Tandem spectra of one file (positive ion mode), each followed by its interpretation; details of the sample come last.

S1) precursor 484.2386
# minor
128.070 [C6H10NO2+]; 262.163 [C12H24NO5+]
# major
117.054 [C5H9O3+]; 218.138 [C10H20NO4+]; 278.159 [C12H24NO6+]; 306.191; 334.185 [C15H28NO7+]; 410.236 [C18H36NO9+]; 438.231 [C19H36NO10+]
# dominant
306.155
Call: Ion C20H38NO12+, likely [M+H]+ of C20H37NO12; structure open. Eluted at 209 s.

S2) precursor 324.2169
# minor
125.876; 196.015; 217.020; 237.150; 265.142 [C15H21O4+]; 287.999; 289.002; 301.006; 324.221
# dominant
99.043 [C5H7O2+]
Call: Ion formula probably C18H30NO4+. Eluted at 425 s.

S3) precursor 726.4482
# minor
73.028 [C3H5O2+]; 89.059 [C4H9O2+]; 113.059 [C6H9O2+]; 133.085 [C6H13O3+]; 175.096 [C8H15O4+]; 177.111 [C8H17O4+]; 177.163 [C13H21+]; 212.201 [C13H26NO+]
# major
131.070 [C6H11O3+]
# dominant
87.043 [C4H7O2+]
Call: Ion formula probably C31H68NO17+. Eluted at 275 s.

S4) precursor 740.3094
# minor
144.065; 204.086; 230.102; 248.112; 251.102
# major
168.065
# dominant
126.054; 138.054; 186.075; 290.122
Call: Fragments with one fitting formula: 168.065 C8H10NO3+, 144.065 C6H10NO3+, 138.054 C7H8NO2+, 126.054 C6H8NO2+. Tentative formulas, best first: C30H50N3O18+ (score 0.16, explains 98%). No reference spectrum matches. Eluted at 175 s.

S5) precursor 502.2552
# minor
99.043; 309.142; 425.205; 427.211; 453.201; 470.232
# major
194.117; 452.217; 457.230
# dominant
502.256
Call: Fragments with one fitting formula: 99.043 C5H7O2+. Tentative formulas, best first: C26H36N3O7+ (score 0.28, explains 75%). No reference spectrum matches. Eluted at 406 s.

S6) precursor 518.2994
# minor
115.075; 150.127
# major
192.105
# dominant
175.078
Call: Fragments with one fitting formula: 150.127 C10H16N+, 115.075 C6H11O2+. Tentative formulas, best first: C22H48NO10S+ (score 0.11, explains 100%). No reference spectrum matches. Eluted at 180 s.

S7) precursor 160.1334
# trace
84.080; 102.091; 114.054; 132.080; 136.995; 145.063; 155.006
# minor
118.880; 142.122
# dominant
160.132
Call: Ion formula probably C8H18NO2+. Eluted at 36 s.

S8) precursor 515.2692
# trace
89.059; 161.080 [C7H13O4+]; 396.195
# minor
59.049 [C3H7O+]; 146.117; 281.100 [C14H17O6+]; 295.117
# major
160.132; 382.184
# dominant
117.054 [C5H9O3+]
Call: Ion formula probably C22H43O13+. A better scan would help confirm this. Eluted at 305 s.
Structure candidates for C22H42O13 [M+H]+, most likely first: O=C(O)CCOCCOCCOCCOCCOCCOCCOCCOCCOCCC(=O)O: 28% | COC(=O)COCCOCCOCCOCCOCCOCCOCCOCCOCC(=O)OC: 3% | COC(=O)COCCOCCOCCOCCOCCOCCOCCOCCOCCC(=O)O: 3% | none of these: 66%

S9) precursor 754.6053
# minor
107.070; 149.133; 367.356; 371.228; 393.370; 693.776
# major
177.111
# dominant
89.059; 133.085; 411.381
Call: Fragments with one fitting formula: 133.085 C6H13O3+, 107.070 C4H11O3+, 89.059 C4H9O2+. Tentative formulas, best first: C40H84NO11+ (score 0.39, explains 70%). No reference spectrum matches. Eluted at 734 s.

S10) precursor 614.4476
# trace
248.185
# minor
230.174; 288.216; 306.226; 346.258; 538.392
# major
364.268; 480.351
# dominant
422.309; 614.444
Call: Tentative formulas, best first: C30H64NO11+ (score 0.71, explains 90%). If C30H64NO11+: fragments: 538.392 C27H56NO9+, 480.351 C24H50NO8+, 422.309 C21H44NO7+, 364.268 C18H38NO6+, 306.226 C15H32NO5+, 288.216 C15H30NO4+, 230.174 C12H24NO3+. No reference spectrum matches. Eluted at 349 s.

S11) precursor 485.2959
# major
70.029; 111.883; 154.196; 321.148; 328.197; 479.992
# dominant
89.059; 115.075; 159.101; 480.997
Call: Ion formula probably C22H45O11+. Eluted at 359 s.

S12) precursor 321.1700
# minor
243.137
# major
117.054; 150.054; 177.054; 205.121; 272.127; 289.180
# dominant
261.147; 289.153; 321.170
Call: Losses from the precursor: C2H4O2 to 261.147. Fragments with one fitting formula: 117.054 C5H9O3+. Formula: undetermined. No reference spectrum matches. Eluted at 931 s.

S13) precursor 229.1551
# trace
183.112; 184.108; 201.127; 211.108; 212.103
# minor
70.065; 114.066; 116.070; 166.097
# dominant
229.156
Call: Losses from the precursor: C2H6O to 183.112. Fragments with one fitting formula: 116.070 C5H10NO2+, 70.065 C4H8N+. Formula: undetermined. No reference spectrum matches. Eluted at 41 s.

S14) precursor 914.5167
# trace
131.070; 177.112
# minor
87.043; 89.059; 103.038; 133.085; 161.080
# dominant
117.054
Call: Fragments with one fitting formula: 161.080 C7H13O4+, 133.085 C6H13O3+, 117.054 C5H9O3+, 103.038 C4H7O3+, 89.059 C4H9O2+, 87.043 C4H7O2+. Formula: undetermined. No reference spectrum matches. Eluted at 326 s.

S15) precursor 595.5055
# trace
84.080; 365.350; 425.373 [C25H49N2O3+]
# minor
306.314 [C21H40N+]; 383.362 [C23H47N2O2+]
# major
366.335 [C23H44NO2+]
# dominant
553.491 [C33H65N2O4+]
Call: Ion formula probably C35H67N2O5+. Eluted at 725 s.

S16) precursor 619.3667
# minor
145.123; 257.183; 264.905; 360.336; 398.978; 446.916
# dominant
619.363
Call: Ion formula probably C29H56NaO12+. Another ion of the same compound would help confirm this. Eluted at 565 s.

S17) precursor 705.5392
# trace
167.979; 185.989; 419.322 [C23H44N2NaO3+]; 435.280 [C22H40N2NaO5+]; 450.300; 464.318; 687.522
# major
449.297 [C23H42N2NaO5+]; 463.312 [C24H44N2NaO5+]
# dominant
705.535 [precursor]
Call: Ion C39H74N2NaO7+, likely [M+Na]+ of C39H74N2O7; structure open. Eluted at 836 s.

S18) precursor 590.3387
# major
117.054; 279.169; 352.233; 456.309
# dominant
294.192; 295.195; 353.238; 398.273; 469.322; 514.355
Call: The ion is C25H52NO14+. A better scan would help confirm this. Eluted at 346 s.

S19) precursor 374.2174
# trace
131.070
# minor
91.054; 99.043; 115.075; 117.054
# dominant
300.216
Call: Losses from the precursor: C2H2O3 to 300.216. Tentative formulas, best first: C18H32NO7+ (score 0.88, explains 75%). If C18H32NO7+: main product ions: 300.216 C16H30NO4+, 117.054 C5H9O3+, 115.075 C6H11O2+, 99.043 C5H7O2+, 91.054 C7H7+. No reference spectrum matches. Eluted at 409 s.

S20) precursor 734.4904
# minor
59.049 [C3H7O+]; 85.065 [C5H9O+]; 127.075 [C7H11O2+]; 129.091 [C7H13O2+]; 133.085 [C6H13O3+]; 187.096 [C9H15O4+]
# major
87.043 [C4H7O2+]; 89.059 [C4H9O2+]; 131.069 [C6H11O3+]
# dominant
117.054 [C5H9O3+]
Call: Ion formula probably C34H72NO15+. Eluted at 400 s.
Structure candidates for C34H68O15 [M+NH4]+, most likely first: CCCCCCCOCCOCCOCCOCCOCCOCCOCCOCCOCCOCCOCCOCCOCC(=O)OC: 6% | CCCCCCOCCOCCOCCOCCOCCOCCOCCOCCOCCOCCOCCOCCOCCC(=O)OC: 5% | none of these: 89%

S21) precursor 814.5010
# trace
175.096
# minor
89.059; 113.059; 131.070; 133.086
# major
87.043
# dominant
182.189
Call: Fragments with one fitting formula: 133.086 C6H13O3+, 131.070 C6H11O3+, 113.059 C6H9O2+, 89.059 C4H9O2+, 87.043 C4H7O2+. Formula: undetermined. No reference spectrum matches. Eluted at 288 s.

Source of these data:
Source given for the study: environmental samples
MS platform: LTQ Orbitrap Elite
Study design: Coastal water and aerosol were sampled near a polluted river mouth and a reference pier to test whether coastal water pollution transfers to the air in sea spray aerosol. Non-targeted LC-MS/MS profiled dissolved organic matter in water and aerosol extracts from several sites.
This injection: extract: PPL solid-phase extraction; method: LC-MS/MS positive mode, LTQ Orbitrap Elite; latitude and longitude as deposited: 32.55 N, 117.08 W; setting: river water (Tijuana River); site: Tijuana River; material: seawater or river water
Data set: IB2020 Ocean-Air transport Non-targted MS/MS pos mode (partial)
